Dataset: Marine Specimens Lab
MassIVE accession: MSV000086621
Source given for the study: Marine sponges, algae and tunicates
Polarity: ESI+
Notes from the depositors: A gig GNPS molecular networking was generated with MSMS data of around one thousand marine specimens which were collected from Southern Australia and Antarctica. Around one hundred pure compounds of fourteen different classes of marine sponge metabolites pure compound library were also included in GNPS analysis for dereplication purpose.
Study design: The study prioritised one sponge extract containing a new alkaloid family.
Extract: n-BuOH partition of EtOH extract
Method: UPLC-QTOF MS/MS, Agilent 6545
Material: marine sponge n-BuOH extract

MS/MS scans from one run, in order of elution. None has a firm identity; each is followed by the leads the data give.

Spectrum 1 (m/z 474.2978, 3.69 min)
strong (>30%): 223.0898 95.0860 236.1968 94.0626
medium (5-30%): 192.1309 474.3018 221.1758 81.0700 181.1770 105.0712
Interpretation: Fragments with one fitting formula: 95.0860 C7H11+, 81.0700 C6H9+.

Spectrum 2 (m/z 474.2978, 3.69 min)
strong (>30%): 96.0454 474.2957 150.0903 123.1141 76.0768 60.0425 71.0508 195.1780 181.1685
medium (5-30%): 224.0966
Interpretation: Fragments with one fitting formula: 96.0454 C5H6NO+, 76.0768 C3H10NO+.

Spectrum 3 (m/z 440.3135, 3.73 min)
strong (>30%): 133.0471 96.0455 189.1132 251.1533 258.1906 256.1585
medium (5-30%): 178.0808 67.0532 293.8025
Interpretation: Tentative composition C26H43NNaO3+. This ion alone may not settle the call.

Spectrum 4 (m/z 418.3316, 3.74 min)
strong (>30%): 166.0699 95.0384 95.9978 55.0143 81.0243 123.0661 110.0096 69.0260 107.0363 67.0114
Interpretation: Tentative composition C26H44NO3+. A better scan would help confirm this. Much of the strong signal is not assigned to this ion.

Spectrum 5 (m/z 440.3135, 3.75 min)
strong (>30%): 73.0284 [C3H5O2+] 440.3149 [C26H43NNaO3+ precursor] 67.0539 [C5H7+] 342.2484
medium (5-30%): 57.0691 [C4H9+] 104.9741 189.1086 137.0484 246.8643 437.8289
Interpretation: Tentative composition C26H43NNaO3+. This ion alone may not settle the call.

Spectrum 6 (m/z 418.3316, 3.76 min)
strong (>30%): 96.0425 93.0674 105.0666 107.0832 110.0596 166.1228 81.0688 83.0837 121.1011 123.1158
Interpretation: Tentative composition C26H44NO3+. A better scan would help confirm this. Much of the strong signal is not assigned to this ion.

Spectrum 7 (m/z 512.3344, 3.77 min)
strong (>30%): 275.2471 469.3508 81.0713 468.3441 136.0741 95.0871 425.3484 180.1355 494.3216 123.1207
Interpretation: Neutral losses: H2O to 494.3216, CO2 to 468.3441. Fragments with one fitting formula: 81.0713 C6H9+.

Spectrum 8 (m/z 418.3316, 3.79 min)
strong (>30%): 81.0683 [C6H9+] 96.0438 [C5H6NO+] 93.0686 [C7H9+] 110.0598 [C6H8NO+] 95.0854 [C7H11+] 69.0686 [C5H9+] 220.1672 [C14H22NO+ (loss of C12H22O2)] 166.1217 [C10H16NO+] 147.1141 121.1004 [C9H13+]
Interpretation: Tentative composition C26H44NO3+.

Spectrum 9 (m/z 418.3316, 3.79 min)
strong (>30%): 81.0688 [C6H9+] 110.0599 [C6H8NO+] 96.0440 [C5H6NO+] 166.1223 [C10H16NO+] 121.1016 [C9H13+] 93.0690 [C7H9+] 69.0683 [C5H9+] 105.0685 [C8H9+] 107.0847 [C8H11+] 119.0856 [C9H11+]
Interpretation: Tentative composition C26H44NO3+.

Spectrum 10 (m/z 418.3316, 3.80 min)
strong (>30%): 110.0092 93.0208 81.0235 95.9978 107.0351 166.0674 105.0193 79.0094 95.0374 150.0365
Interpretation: Tentative composition C26H44NO3+. A better scan would help confirm this. Much of the strong signal is not assigned to this ion.

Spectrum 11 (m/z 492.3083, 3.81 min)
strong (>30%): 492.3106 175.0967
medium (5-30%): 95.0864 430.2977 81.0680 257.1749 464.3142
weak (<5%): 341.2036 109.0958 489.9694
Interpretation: Neutral losses: CO to 464.3142. Fragments with one fitting formula: 95.0864 C7H11+.

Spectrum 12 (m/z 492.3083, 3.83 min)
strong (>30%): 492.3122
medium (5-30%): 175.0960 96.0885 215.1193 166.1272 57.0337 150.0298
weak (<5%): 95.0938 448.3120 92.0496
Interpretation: Fragments with one fitting formula: 92.0496 C6H6N+, 57.0337 C3H5O+.

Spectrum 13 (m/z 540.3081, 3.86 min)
strong (>30%): 540.3065 [C33H43NNaO4+ precursor]
medium (5-30%): 223.0957 224.0995 263.1295 236.1030 [C14H15NNaO+]
weak (<5%): 120.0927 105.0681 523.3307 484.2399 276.1200 [C13H19NNaO4+]
Interpretation: Likely formula C33H43NO4 ([M+Na]+, ion C33H43NNaO4+). This ion alone may not settle the call.

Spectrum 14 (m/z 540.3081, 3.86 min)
strong (>30%): 540.3093 [C33H43NNaO4+ precursor]
medium (5-30%): 223.0967 [C12H15O4+]
weak (<5%): 155.1452 248.2086 224.0984 235.2166 292.1595 167.1487 263.1236 [C13H20NaO4+] 248.2303
Interpretation: Likely formula C33H43NO4 ([M+Na]+, ion C33H43NNaO4+). This ion alone may not settle the call.

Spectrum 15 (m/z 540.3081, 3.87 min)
strong (>30%): 540.3117 [C33H43NNaO4+ precursor]
medium (5-30%): 223.0987
weak (<5%): 95.0842 225.1080 [C10H18NaO4+] 441.3022 246.1764 522.2887 224.1027 335.2256 204.0643
Interpretation: Likely formula C33H43NO4 ([M+Na]+, ion C33H43NNaO4+). This ion alone may not settle the call.

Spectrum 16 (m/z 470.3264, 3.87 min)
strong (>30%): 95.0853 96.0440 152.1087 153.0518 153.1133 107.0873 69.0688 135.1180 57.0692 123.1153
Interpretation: Fragments with one fitting formula: 135.1180 C10H15+, 69.0688 C5H9+, 57.0692 C4H9+.

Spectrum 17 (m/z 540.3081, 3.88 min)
strong (>30%): 540.3081 [C33H43NNaO4+ precursor]
medium (5-30%): 223.0963 [C12H15O4+]
weak (<5%): 224.0988 225.1134 [C12H17O4+] 222.0883 [C13H13NNaO+] 81.0669 353.1506 [C23H22NaO2+ (loss of C10H21NO2)] 83.0615 388.2726 512.3095 [C32H43NNaO3+ (loss of CO)]
Interpretation: Likely formula C33H43NO4 ([M+Na]+, ion C33H43NNaO4+). This ion alone may not settle the call.

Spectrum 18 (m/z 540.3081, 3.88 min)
strong (>30%): 540.3087 [C33H43NNaO4+ precursor]
medium (5-30%): 223.0981 [C12H15O4+]
weak (<5%): 224.1007 59.0586 71.0828 292.1820 133.0468 522.2974 [C33H41NNaO3+ (loss of H2O)] 167.1502 137.1218
Interpretation: Likely formula C33H43NO4 ([M+Na]+, ion C33H43NNaO4+). This ion alone may not settle the call.

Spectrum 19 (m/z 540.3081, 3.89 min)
strong (>30%): 540.3089 [C33H43NNaO4+ precursor]
medium (5-30%): 223.0979 [C12H15O4+]
weak (<5%): 478.3005 290.1524 291.1606 [C17H23O4+] 147.1164 [C11H15+] 87.0245 91.0538 [C7H7+] 207.1965 454.3191
Interpretation: Likely formula C33H43NO4 ([M+Na]+, ion C33H43NNaO4+). This ion alone may not settle the call.

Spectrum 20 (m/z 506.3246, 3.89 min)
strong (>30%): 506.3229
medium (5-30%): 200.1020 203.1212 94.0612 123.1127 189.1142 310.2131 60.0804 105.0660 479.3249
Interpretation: Fragments with one fitting formula: 60.0804 C3H10N+.

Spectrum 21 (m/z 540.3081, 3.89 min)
strong (>30%): 540.3102 [C33H43NNaO4+ precursor]
medium (5-30%): 223.0964 [C12H15O4+] 107.0825
weak (<5%): 224.1001 82.0678 240.0939 292.1638 496.3215 [C32H43NNaO2+ (loss of CO2)] 224.0770 277.1368
Interpretation: Likely formula C33H43NO4 ([M+Na]+, ion C33H43NNaO4+). This ion alone may not settle the call.

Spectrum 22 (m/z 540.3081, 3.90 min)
strong (>30%): 540.3105 [C33H43NNaO4+ precursor] 223.0966 [C12H15O4+]
medium (5-30%): 291.1617 109.0978 237.1186
weak (<5%): 83.0830 222.0839 161.1282 425.2885 468.3110
Interpretation: Likely formula C33H43NO4 ([M+Na]+, ion C33H43NNaO4+). This ion alone may not settle the call.

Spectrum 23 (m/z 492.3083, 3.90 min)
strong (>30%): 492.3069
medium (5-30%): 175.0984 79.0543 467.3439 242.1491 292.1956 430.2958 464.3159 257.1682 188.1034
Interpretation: Neutral losses: CO to 464.3159. Fragments with one fitting formula: 79.0543 C6H7+.

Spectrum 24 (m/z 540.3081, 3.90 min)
strong (>30%): 540.3066 [C33H43NNaO4+ precursor]
medium (5-30%): 223.0966 [C12H15O4+] 122.0926 [C6H13NNa+] 224.1076 [C15H14NO+] 133.0994 237.1090 [C11H18NaO4+]
weak (<5%): 406.3037 290.1545 [C20H20NO+] 512.3196 305.1764 [C18H25O4+]
Interpretation: Likely formula C33H43NO4 ([M+Na]+, ion C33H43NNaO4+). This ion alone may not settle the call.

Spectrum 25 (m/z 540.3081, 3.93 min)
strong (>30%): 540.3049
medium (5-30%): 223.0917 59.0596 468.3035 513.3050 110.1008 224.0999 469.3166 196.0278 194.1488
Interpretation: Tentative composition C33H43NNaO4+. This ion alone may not settle the call.

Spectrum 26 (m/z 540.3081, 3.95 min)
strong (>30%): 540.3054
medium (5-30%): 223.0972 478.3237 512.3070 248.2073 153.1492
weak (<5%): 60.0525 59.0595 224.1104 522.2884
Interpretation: Ion formula C33H43NNaO4+; adduct and structure open. This ion alone may not settle the call.

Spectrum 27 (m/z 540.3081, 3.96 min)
strong (>30%): 540.3111 [C33H43NNaO4+ precursor]
medium (5-30%): 223.0998 224.1018 497.3855
weak (<5%): 478.3250 208.1903 260.1977 [C15H27NNaO+] 358.2119 [C23H29NNaO+ (loss of C10H14O3)] 277.1951 [C21H25+] 237.1029
Interpretation: Likely formula C33H43NO4 ([M+Na]+, ion C33H43NNaO4+). This ion alone may not settle the call.

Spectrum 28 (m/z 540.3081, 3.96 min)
strong (>30%): 540.3104 [C33H43NNaO4+ precursor]
medium (5-30%): 223.0975 [C12H15O4+] 60.0553 86.0953 [C5H12N+] 59.0594 224.1006 190.1114 236.1041 [C14H15NNaO+] 104.1068 [C5H14NO+] 180.1364 [C9H19NNaO+]
Interpretation: Likely formula C33H43NO4 ([M+Na]+, ion C33H43NNaO4+). This ion alone may not settle the call.

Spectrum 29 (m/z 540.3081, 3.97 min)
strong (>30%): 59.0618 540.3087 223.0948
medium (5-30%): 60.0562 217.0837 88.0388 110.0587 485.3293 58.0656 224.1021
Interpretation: Fragments with one fitting formula: 88.0388 C3H6NO2+, 58.0656 C3H8N+.

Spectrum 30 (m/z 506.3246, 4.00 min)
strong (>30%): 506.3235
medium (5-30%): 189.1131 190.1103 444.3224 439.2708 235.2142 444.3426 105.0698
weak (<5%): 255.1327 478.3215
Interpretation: Fragments with one fitting formula: 105.0698 C8H9+.

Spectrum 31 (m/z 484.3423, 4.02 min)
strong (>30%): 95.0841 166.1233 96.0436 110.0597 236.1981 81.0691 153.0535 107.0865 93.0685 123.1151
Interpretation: Fragments with one fitting formula: 107.0865 C8H11+.

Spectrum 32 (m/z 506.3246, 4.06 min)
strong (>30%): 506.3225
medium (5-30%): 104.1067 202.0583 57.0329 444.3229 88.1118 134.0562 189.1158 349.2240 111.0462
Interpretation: Fragments with one fitting formula: 104.1067 C5H14NO+, 88.1118 C5H14N+, 57.0329 C3H5O+.

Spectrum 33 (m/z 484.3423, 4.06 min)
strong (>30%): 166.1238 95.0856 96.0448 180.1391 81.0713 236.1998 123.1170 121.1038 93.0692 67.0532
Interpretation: Candidate ion formulas, none certain: C30H46NO4+ (score 0.43, explains 86%). Fragments with one fitting formula: 166.1238 C10H16NO+, 123.1170 C9H15+, 95.0856 C7H11+, 81.0713 C6H9+.

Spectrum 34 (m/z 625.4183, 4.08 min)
strong (>30%): 581.4310 [C34H58N2NaO4+ (loss of CO2)] 582.4321
medium (5-30%): 466.3310 468.3406 467.3336 583.4360 313.1947 312.1942
weak (<5%): 494.3226 [C29H45NNaO4+ (loss of C6H13NO2)] 200.1038 [C11H15NNaO+]
Interpretation: Tentative composition C35H58N2NaO6+. This ion alone may not settle the call.
